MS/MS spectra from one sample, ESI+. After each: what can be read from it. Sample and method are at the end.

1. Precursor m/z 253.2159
81.0700 222 C6H9+
95.0854 332 C7H11+
109.0647 402 C7H9O+
109.1011 242 C8H13+
123.0803 533 C8H11O+
137.0960 495 C9H13O+
147.1168 165
151.1117 266 C10H15O+
221.1899 999 C15H25O+ (loss of CH4O)
253.2161 705 C16H29O2+ (precursor)
Annotation: A weak lead: FA 15:2 methyl ester, C16H28O2, [M+H]+. Confidence 0.51. RT 10.7 min.

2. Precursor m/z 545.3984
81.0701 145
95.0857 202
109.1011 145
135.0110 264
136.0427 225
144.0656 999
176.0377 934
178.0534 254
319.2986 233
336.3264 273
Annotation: Tentative formulas, best first: C29H57N2O5S+ (100% of fragment height). Assuming C29H57N2O5S+: main product ions: 336.3264 C22H42NO+, 319.2986 C22H39O+, 178.0534 C6H12NO3S+, 176.0377 C6H10NO3S+, 144.0656 C6H10NO3+, 136.0427 C4H10NO2S+, 135.0110 C4H7O3S+, 109.1011 C8H13+, 95.0857 C7H11+, 81.0701 C6H9+. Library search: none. RT 11.0 min.

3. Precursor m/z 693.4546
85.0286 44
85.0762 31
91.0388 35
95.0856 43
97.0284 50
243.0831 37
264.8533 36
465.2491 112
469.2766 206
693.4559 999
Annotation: Fragments with one fitting formula: 97.0284 C5H5O2+, 95.0856 C7H11+, 91.0388 C3H7O3+, 85.0762 C4H9N2+, 85.0286 C4H5O2+. No formula scored well. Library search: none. RT 12.1 min.

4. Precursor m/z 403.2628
81.0701 90 C6H9+
95.0854 115 C7H11+
105.0699 136 C8H9+
109.1013 69 C8H13+
121.0648 153 C8H9O+
178.0770 116 C14H10+•
221.0961 999 C16H13O+
355.2061 69 C26H27O+ (loss of C2H8O)
371.2371 238 C27H31O+ (loss of CH4O)
403.2624 718 C28H35O2+ (precursor)
Annotation: Tentative composition C28H35O2+. Confidence 0.61. RT 11.5 min.

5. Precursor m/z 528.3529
81.0700 172 C6H9+
95.0490 208 C6H7O+
107.0855 267 C8H11+
109.1012 999 C8H13+
121.1011 159 C9H13+
137.0595 151 C8H9O2+
141.0907 146 C8H13O2+
159.1167 160 C12H15+
169.0860 194 C9H13O3+
193.1586 148 C13H21O+
Annotation: Tentative composition C28H50NO8+. Confidence 0.57. RT 10.4 min.

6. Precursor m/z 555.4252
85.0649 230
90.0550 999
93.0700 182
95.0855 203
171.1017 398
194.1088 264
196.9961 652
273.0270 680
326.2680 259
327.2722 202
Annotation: Fragments with one fitting formula: 171.1017 C9H15O3+, 95.0855 C7H11+, 93.0700 C7H9+, 90.0550 C3H8NO2+, 85.0649 C5H9O+. No formula scored well. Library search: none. RT 11.3 min.

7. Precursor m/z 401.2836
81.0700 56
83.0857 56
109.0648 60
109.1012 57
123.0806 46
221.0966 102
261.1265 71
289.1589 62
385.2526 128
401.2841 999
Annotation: Fragments with one fitting formula: 123.0806 C8H11O+, 109.1012 C8H13+, 109.0648 C7H9O+, 83.0857 C6H11+, 81.0700 C6H9+. No formula scored well. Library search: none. RT 12.3 min.

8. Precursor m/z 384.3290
81.0700 666 C6H9+
83.0856 541 C6H11+
95.0854 999 C7H11+
97.1011 463 C7H13+
109.1012 566 C8H13+
123.1166 349 C9H15+
301.2890 502 C22H37+ (loss of CH9NOS)
319.2997 971 C22H39O+ (loss of CH7NS)
336.3261 539 C22H42NO+ (loss of CH4S)
384.3297 859 C23H46NOS+ (precursor)
Annotation: Likely formula C23H45NOS ([M+H]+, ion C23H46NOS+). Confidence 0.85. RT 12.0 min.

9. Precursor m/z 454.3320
81.0701 28
83.0857 23
83.9739 16
109.1010 16
359.3131 24
360.3239 440 C22H43NNaO+ (loss of C2H6O2S)
390.3344 774 C23H45NNaO2+ (loss of CH4OS)
454.3333 999 C24H49NNaO3S+ (precursor)
Annotation: Tentative composition C24H49NNaO3S+. This ion alone may not settle the call. Confidence 0.75. RT 12.0 min.

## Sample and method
Source given for the study: environmental samples
MS platform: Q Exactive
Material: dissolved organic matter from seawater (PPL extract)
Extract: solid phase extraction (PPL), methanol
Method: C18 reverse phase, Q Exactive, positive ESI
Dataset: Lab ETNP 2017 and 2018
MassIVE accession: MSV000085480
